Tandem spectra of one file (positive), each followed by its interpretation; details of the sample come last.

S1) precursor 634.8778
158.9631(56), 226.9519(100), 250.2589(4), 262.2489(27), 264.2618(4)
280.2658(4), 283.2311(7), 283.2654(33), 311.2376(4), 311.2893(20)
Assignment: Likely inorganic or metal-containing ion. This scan alone may not settle the call. tR 670 s.

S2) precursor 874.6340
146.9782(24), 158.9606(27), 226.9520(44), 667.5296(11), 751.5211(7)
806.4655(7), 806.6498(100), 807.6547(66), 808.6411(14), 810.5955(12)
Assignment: Tentative composition C49H89NNaO10+. This ion alone may not settle the call. tR 617 s.

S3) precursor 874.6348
146.9820(23), 158.9633(50), 226.9516(35), 605.5374(14) = C35H73O7+, 627.5399(13)
806.5042(15), 806.6429(100), 807.6597(68), 808.6521(22), 810.6061(27)
Assignment: Tentative composition C49H89NNaO10+. This ion alone may not settle the call. tR 618 s.

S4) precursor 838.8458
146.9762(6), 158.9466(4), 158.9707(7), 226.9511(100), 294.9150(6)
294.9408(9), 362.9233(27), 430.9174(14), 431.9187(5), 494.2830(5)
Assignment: Probably not a sample metabolite as such: salt cluster ion, C12H8O20F6Na11+. tR 718 s.

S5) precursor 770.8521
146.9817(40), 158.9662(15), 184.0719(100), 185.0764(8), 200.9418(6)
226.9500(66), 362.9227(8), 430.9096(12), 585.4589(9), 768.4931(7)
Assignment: Probably not a sample metabolite as such: salt cluster ion, C11H7O18F6Na10+. This scan alone may not settle the call. tR 740 s.

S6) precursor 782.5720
146.9821(91) = C2H5NaO4P+, 184.0736(31), 577.5193(34), 599.5016(51), 600.4998(21)
644.5955(100) = C40H79NNaO3+, 645.6036(50), 723.4956(38) = C39H73NaO8P+ (C3H9N lost), 724.4943(15) = C38H72NNaO8P+ (C4H10 lost), 782.5640(32) = C42H82NNaO8P+ precursor
Assignment: Tentative composition C42H82NNaO8P+. Class: Glycerophospholipids. tR 692 s.

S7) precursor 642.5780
250.2534(7) = C17H32N+, 262.2156(7) = C17H28NO+, 262.2536(42) = C18H32N+, 264.2669(28) = C18H34N+, 280.2643(7) = C18H34NO+
283.2595(17), 284.2653(17), 311.2918(11) = C20H39O2+, 312.2975(12), 642.5778(100) = C42H76NO3+ precursor
Assignment: Tentatively the lipid Cer 42:5;O2 (C42H75NO3, [M+H]+). This scan alone may not settle the call. tR 642 s.

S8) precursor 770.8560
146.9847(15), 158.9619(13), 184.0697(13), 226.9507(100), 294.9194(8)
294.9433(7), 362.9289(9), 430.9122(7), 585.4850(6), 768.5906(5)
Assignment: Probably not a sample metabolite as such: salt cluster ion, C11H7O18F6Na10+. This scan alone may not settle the call. tR 683 s.

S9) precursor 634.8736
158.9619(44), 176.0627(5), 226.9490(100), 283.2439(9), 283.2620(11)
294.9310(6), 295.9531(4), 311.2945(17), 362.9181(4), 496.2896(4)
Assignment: Likely inorganic or metal-containing ion. tR 703 s.

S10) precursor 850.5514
146.9823(83) = C2H5NaO4P+, 164.9942(15), 577.5264(15), 599.5018(41), 600.5015(24)
723.4956(48), 724.4760(17), 782.5714(100), 783.5613(36), 848.6649(41)
Assignment: Tentative composition C45H82NNaO10P+. This ion alone may not settle the call. tR 603 s.

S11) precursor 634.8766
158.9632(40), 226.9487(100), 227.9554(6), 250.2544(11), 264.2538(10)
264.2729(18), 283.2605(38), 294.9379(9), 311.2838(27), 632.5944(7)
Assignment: Likely inorganic or metal-containing ion. tR 664 s.

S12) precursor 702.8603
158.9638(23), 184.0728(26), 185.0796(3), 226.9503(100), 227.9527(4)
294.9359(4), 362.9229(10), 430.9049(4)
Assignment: Probably not a sample metabolite as such: salt cluster ion, C7H14O21P2Na9+. This scan alone may not settle the call. tR 736 s.

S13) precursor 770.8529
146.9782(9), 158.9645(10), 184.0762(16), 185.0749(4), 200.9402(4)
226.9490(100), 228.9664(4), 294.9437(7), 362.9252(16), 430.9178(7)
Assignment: Probably not a sample metabolite as such: salt cluster ion, C11H7O18F6Na10+. tR 709 s.

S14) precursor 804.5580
146.9819(75), 184.0730(100) = C5H15NO4P+, 226.9518(44), 362.9254(9), 599.5051(14) = C39H67O4+
621.4837(36), 622.4934(16), 623.4944(9), 745.4807(17) = C43H70O8P+ (C3H9N lost), 746.4788(10) = C42H69NO8P+ (C4H10 lost)
Assignment: Tentatively the lipid PC 38:7 (C46H78NO8P, [M+H]+). This scan alone may not settle the call. tR 733 s.

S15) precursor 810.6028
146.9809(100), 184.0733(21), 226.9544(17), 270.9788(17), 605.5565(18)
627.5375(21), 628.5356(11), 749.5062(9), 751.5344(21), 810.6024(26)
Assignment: Composition C46H85NO8P+; not identified further. tR 716 s.

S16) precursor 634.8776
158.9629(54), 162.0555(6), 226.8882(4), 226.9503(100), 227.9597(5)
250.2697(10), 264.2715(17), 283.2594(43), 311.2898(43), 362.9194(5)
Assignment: Likely inorganic or metal-containing ion. tR 660 s.

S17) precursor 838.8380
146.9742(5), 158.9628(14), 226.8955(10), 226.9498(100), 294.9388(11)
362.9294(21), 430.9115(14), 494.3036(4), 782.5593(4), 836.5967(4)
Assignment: Probably not a sample metabolite as such: salt cluster ion, C12H8O20F6Na11+. tR 719 s.

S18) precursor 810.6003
146.9809(100), 184.0738(25), 605.5344(24), 627.5225(38), 628.5146(14)
670.6127(56) = C44H80NO3+, 671.6117(54), 672.6234(24), 751.5263(37) = C43H76O8P+ (C3H9N lost), 810.5980(28) = C46H85NO8P+ precursor
Assignment: Tentative composition C46H85NO8P+. Class: Glycerophospholipids. tR 687 s.

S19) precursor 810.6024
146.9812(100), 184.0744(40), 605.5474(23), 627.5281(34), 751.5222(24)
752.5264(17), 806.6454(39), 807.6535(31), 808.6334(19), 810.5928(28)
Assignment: Tentative composition C46H85NO8P+. tR 620 s.

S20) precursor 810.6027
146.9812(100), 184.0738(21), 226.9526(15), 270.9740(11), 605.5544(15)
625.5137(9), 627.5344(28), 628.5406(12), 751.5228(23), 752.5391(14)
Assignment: Composition C46H85NO8P+; not identified further. tR 718 s.

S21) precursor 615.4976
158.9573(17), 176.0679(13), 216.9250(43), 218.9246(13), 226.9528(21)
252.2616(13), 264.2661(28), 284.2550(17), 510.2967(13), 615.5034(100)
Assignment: Tentative composition C37H68NaO5+. This scan alone may not settle the call. tR 601 s.

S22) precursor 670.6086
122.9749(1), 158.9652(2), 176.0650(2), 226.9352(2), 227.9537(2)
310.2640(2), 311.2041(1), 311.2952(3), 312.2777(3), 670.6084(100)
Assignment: Tentative composition C44H80NO3+. This scan alone may not settle the call. tR 685 s.

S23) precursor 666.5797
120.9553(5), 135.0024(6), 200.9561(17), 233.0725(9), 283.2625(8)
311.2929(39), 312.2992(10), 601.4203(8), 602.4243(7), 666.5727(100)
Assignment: Likely inorganic or metal-containing ion. This scan alone may not settle the call. tR 606 s.

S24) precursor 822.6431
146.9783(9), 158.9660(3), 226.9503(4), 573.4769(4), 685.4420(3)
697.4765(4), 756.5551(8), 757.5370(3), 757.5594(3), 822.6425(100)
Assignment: Tentative composition C46H89NNaO9+. This scan alone may not settle the call. tR 605 s.

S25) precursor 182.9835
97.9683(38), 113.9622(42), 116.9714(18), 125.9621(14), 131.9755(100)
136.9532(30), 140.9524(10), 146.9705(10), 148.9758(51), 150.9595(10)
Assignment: Likely inorganic or metal-containing ion. tR 754 s.

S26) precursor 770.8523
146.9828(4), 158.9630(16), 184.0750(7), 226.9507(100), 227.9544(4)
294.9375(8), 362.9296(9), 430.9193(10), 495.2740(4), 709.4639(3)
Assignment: Probably not a sample metabolite as such: salt cluster ion, C11H7O18F6Na10+. tR 707 s.

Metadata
Source given for the study: animalia
Mass spectrometer: maXis
Preparation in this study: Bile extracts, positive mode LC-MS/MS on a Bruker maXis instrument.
Method: positive mode LC-MS/MS, maXis
Material: bile
Dataset: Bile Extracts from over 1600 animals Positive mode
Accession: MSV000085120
